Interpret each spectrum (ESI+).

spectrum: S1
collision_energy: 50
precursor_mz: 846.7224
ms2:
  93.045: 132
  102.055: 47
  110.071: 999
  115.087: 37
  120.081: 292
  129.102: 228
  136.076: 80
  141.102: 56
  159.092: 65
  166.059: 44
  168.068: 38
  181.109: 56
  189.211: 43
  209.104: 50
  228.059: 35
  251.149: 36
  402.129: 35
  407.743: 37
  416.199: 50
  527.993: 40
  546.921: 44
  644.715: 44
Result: Small ions: 136.076 C8H10NO+, 129.102 C6H13N2O+, 120.081 C8H10N+, 110.071 C5H8N3+, 93.045 C5H5N2+. Often a marker: 120.081 (phenylalanine immonium), 110.071 (histidine immonium); isomers are possible. RT 1014 s.

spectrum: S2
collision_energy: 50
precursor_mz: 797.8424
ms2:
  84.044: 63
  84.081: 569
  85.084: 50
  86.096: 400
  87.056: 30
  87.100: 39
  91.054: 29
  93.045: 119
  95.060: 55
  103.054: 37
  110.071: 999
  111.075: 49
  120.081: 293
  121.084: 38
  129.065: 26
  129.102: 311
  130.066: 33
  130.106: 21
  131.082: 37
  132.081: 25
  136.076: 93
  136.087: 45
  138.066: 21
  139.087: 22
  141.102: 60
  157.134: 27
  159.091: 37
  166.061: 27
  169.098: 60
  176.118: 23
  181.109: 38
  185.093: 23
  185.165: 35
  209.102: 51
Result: Small ions: 129.102 C6H13N2O+, 120.081 C8H10N+, 110.071 C5H8N3+, 86.096 C5H12N+, 84.081 C5H10N+. Often a marker: 120.081 (phenylalanine immonium), 110.071 (histidine immonium), 86.096 (leucine or isoleucine immonium); isomers are possible. The spectrum may be mixed. RT 1015 s.

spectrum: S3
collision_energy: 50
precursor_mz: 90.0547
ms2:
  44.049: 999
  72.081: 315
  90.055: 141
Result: Neutral losses: CH2O2 to 44.049. Tentatively Alanine, CC(N)C(=O)O (C3H7NO2, [M+H]+). (p = 0.51). RT 1015 s.
Chance of each structure for C3H7NO2 [M+H]+: 51% Alanine, CC(N)C(=O)O | 13% Sarcosine, CNCC(=O)O | 36% none of these

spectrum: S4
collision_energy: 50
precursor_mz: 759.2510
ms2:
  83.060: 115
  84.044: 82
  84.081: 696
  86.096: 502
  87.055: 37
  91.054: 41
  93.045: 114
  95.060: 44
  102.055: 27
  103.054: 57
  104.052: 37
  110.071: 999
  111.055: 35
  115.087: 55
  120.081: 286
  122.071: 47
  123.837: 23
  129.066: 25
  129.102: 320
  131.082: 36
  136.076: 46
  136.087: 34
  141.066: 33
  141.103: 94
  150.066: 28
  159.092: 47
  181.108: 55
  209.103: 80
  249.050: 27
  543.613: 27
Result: Small ions: 129.102 C6H13N2O+, 120.081 C8H10N+, 110.071 C5H8N3+, 86.096 C5H12N+, 84.081 C5H10N+. Often a marker: 120.081 (phenylalanine immonium), 110.071 (histidine immonium), 86.096 (leucine or isoleucine immonium); isomers are possible. The spectrum may be mixed. RT 1015 s.

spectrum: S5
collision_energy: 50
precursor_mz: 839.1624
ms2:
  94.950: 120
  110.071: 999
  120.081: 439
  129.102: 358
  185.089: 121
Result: Small ions: 129.102 C6H13N2O+, 120.081 C8H10N+, 110.071 C5H8N3+. Often a marker: 120.081 (phenylalanine immonium), 110.071 (histidine immonium); isomers are possible. The spectrum may be mixed. RT 1015 s.

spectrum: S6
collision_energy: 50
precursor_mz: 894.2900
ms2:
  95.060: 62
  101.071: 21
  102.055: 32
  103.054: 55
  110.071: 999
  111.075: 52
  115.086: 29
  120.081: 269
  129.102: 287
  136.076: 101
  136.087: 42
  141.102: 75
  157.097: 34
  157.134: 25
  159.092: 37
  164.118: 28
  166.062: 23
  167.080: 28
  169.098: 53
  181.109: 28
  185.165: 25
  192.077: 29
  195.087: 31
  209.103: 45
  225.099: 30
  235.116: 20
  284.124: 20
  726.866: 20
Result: Small ions: 141.102 C7H13N2O+, 136.076 C8H10NO+, 129.102 C6H13N2O+, 120.081 C8H10N+, 110.071 C5H8N3+. Often a marker: 120.081 (phenylalanine immonium), 110.071 (histidine immonium); isomers are possible. The spectrum may be mixed. RT 1015 s.

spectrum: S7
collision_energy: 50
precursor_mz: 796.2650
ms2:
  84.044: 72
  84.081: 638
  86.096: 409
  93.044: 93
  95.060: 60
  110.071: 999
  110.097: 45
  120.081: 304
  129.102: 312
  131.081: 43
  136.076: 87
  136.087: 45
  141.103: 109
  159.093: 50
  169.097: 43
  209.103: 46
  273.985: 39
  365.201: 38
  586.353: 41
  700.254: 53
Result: Small ions: 129.102 C6H13N2O+, 120.081 C8H10N+, 110.071 C5H8N3+, 86.096 C5H12N+, 84.081 C5H10N+. Often a marker: 120.081 (phenylalanine immonium), 110.071 (histidine immonium), 86.096 (leucine or isoleucine immonium); isomers are possible. The spectrum may be mixed. RT 1015 s.

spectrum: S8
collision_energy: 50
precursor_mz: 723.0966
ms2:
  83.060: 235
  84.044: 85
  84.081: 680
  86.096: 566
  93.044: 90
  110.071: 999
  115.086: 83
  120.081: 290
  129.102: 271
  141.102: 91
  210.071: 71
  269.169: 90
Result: Small ions: 129.102 C6H13N2O+, 120.081 C8H10N+, 110.071 C5H8N3+, 86.096 C5H12N+, 84.081 C5H10N+. Often a marker: 120.081 (phenylalanine immonium), 110.071 (histidine immonium), 86.096 (leucine or isoleucine immonium); isomers are possible. The spectrum may be mixed. RT 1015 s.

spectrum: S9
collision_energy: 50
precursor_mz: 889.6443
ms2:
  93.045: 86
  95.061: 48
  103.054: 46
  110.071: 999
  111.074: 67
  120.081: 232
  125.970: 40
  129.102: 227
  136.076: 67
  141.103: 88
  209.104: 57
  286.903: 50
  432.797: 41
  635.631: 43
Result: Small ions: 136.076 C8H10NO+, 129.102 C6H13N2O+, 120.081 C8H10N+, 110.071 C5H8N3+, 93.045 C5H5N2+. Often a marker: 120.081 (phenylalanine immonium), 110.071 (histidine immonium); isomers are possible. The spectrum may be mixed. RT 1016 s.

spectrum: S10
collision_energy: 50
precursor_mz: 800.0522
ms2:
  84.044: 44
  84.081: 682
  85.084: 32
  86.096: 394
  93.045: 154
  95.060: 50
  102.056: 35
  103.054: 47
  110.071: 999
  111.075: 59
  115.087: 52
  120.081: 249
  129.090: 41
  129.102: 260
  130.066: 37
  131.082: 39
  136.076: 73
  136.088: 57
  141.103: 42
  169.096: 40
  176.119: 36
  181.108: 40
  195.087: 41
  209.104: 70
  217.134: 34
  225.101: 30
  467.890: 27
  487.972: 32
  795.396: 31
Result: Small ions: 129.102 C6H13N2O+, 120.081 C8H10N+, 110.071 C5H8N3+, 86.096 C5H12N+, 84.081 C5H10N+. Often a marker: 120.081 (phenylalanine immonium), 110.071 (histidine immonium), 86.096 (leucine or isoleucine immonium); isomers are possible. The spectrum may be mixed. RT 1016 s.

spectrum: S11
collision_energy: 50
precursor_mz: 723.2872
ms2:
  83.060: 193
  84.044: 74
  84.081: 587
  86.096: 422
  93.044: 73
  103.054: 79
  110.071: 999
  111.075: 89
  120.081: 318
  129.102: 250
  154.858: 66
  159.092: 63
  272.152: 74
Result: Small ions: 129.102 C6H13N2O+, 120.081 C8H10N+, 110.071 C5H8N3+, 86.096 C5H12N+, 84.081 C5H10N+. Often a marker: 120.081 (phenylalanine immonium), 110.071 (histidine immonium), 86.096 (leucine or isoleucine immonium); isomers are possible. The spectrum may be mixed. RT 1016 s.

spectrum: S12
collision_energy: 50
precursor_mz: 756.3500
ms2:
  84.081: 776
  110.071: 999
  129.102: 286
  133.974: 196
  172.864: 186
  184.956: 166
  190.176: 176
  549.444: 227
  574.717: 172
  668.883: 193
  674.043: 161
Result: Small ions: 129.102 C6H13N2O+, 110.071 C5H8N3+, 84.081 C5H10N+. Often a marker: 110.071 (histidine immonium), 84.081 (lysine or pipecolate immonium); isomers are possible. The spectrum may be mixed. RT 1016 s.

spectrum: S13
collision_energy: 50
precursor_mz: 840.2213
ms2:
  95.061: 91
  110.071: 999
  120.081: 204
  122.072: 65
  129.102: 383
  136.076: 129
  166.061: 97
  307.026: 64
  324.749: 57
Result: Small ions: 166.061 C7H8N3O2+, 136.076 C8H10NO+, 129.102 C6H13N2O+, 120.081 C8H10N+, 110.071 C5H8N3+. Often a marker: 120.081 (phenylalanine immonium), 110.071 (histidine immonium); isomers are possible. The spectrum may be mixed. RT 1016 s.

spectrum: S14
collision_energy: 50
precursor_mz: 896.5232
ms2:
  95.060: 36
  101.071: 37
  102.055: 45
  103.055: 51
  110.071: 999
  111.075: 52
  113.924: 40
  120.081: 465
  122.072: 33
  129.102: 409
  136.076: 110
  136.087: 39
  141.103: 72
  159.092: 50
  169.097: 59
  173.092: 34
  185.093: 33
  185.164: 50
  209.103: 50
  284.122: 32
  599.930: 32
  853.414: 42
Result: Small ions: 169.097 C8H13N2O2+, 136.076 C8H10NO+, 129.102 C6H13N2O+, 120.081 C8H10N+, 110.071 C5H8N3+. Often a marker: 120.081 (phenylalanine immonium), 110.071 (histidine immonium); isomers are possible. The spectrum may be mixed. RT 1016 s.

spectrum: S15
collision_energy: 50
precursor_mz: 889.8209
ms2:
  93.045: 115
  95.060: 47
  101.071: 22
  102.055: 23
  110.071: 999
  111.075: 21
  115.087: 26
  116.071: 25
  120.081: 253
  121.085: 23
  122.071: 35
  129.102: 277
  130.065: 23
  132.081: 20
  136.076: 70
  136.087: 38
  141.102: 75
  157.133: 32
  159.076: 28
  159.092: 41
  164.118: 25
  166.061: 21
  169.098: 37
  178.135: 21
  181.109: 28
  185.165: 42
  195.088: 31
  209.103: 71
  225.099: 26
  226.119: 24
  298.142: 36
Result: Small ions: 141.102 C7H13N2O+, 129.102 C6H13N2O+, 120.081 C8H10N+, 110.071 C5H8N3+, 93.045 C5H5N2+. Often a marker: 120.081 (phenylalanine immonium), 110.071 (histidine immonium); isomers are possible. The spectrum may be mixed. RT 1017 s.

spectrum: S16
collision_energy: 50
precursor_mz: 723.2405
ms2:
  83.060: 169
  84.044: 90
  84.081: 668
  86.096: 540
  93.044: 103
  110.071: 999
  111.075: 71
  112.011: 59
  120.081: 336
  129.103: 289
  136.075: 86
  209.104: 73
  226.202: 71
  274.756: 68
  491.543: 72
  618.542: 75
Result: Small ions: 129.103 C6H13N2O+, 120.081 C8H10N+, 110.071 C5H8N3+, 86.096 C5H12N+, 84.081 C5H10N+. Often a marker: 120.081 (phenylalanine immonium), 110.071 (histidine immonium), 86.096 (leucine or isoleucine immonium); isomers are possible. Candidate ion formulas, none certain: C24H43N4O21+ (score 0.12, explains 77%). RT 1017 s.

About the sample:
Instrument: Thermo Orbitrap Exploris 240
Run type: pooled QC
Run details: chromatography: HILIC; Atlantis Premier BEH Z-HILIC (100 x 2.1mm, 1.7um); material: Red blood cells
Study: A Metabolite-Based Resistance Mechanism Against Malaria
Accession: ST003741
